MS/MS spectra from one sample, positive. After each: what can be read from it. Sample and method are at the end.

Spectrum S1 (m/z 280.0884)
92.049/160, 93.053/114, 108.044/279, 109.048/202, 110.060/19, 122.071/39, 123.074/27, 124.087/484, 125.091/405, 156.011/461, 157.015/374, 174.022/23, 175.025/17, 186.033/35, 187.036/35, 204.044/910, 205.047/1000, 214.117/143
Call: By mass alone: 108.044 C6H6NO+, 92.049 C6H6N+. Observed at 239 s.

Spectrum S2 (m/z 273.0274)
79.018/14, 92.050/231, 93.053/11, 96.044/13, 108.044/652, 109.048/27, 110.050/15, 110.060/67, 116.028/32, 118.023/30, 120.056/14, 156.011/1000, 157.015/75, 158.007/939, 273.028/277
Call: By mass alone: 110.060 C6H8NO+, 108.044 C6H6NO+, 92.050 C6H6N+. Observed at 260 s.

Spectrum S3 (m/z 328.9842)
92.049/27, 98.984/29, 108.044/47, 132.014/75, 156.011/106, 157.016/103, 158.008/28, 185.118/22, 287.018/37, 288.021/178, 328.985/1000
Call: By mass alone: 108.044 C6H6NO+, 92.049 C6H6N+. Observed at 294 s.

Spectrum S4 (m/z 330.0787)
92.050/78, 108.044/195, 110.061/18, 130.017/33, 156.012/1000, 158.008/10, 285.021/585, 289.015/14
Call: Neutral losses: C2H7N to 285.021. By mass alone: 108.044 C6H6NO+, 92.050 C6H6N+. Observed at 294 s.

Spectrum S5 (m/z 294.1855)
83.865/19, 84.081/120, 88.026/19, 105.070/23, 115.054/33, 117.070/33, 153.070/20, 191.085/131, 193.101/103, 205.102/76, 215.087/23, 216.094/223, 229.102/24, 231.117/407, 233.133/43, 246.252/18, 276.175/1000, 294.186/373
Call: [M+H]+ of C20H23NO, probably E-10-Hydroxyamitriptyline, CN(C)CCC=C1c2ccccc2CC(O)c2ccccc21. Class: Dibenzocycloheptenes. Observed at 365 s.
Assigned peaks: 84.081 = C5H10N+; 191.085 = C15H11+; 193.101 = C15H13+; 205.102 = C16H13+; 216.094 = C17H12+•; 231.117 = C18H15+; 233.133 = C18H17+; 276.175 = C20H22N+; 294.186 = precursor
Structure candidates for C20H23NO [M+H]+, most likely first: 0.71 E-10-Hydroxyamitriptyline, CN(C)CCC=C1c2ccccc2CC(O)c2ccccc21; 0.05 CN(C)CCCC1(O)c2ccccc2C=Cc2ccccc21; 0.24 none of these

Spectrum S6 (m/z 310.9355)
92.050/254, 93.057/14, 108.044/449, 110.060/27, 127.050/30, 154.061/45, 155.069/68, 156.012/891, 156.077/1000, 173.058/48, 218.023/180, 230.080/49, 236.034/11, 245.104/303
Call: By mass alone: 108.044 C6H6NO+, 92.050 C6H6N+. Observed at 376 s.

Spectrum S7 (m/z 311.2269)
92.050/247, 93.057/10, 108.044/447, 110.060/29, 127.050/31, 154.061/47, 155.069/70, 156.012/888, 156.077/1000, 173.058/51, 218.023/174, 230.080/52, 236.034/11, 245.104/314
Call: By mass alone: 108.044 C6H6NO+, 92.050 C6H6N+. Observed at 378 s.

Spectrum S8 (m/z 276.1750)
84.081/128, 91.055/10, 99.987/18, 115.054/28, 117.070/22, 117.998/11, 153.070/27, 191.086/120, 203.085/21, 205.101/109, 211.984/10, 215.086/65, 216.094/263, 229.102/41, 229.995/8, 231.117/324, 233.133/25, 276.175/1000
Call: [M+H]+ of C20H21N, probably cyclobenzaprine, CN(C)CCC=C1c2ccccc2C=Cc2ccccc21. Class: Dibenzocycloheptenes. Observed at 446 s.
Assigned peaks: 84.081 = C5H10N+; 115.054 = C9H7+; 117.070 = C9H9+; 153.070 = C12H9+; 191.086 = C15H11+; 203.085 = C16H11+; 205.101 = C16H13+; 216.094 = C17H12+•; 231.117 = C18H15+; 233.133 = C18H17+; 276.175 = precursor
Structure candidates for C20H21N [M+H]+, most likely first: 0.75 cyclobenzaprine, CN(C)CCC=C1c2ccccc2C=Cc2ccccc21; 0.25 none of these

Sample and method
Acquired on: Q Exactive
Run details: run type: blank
Data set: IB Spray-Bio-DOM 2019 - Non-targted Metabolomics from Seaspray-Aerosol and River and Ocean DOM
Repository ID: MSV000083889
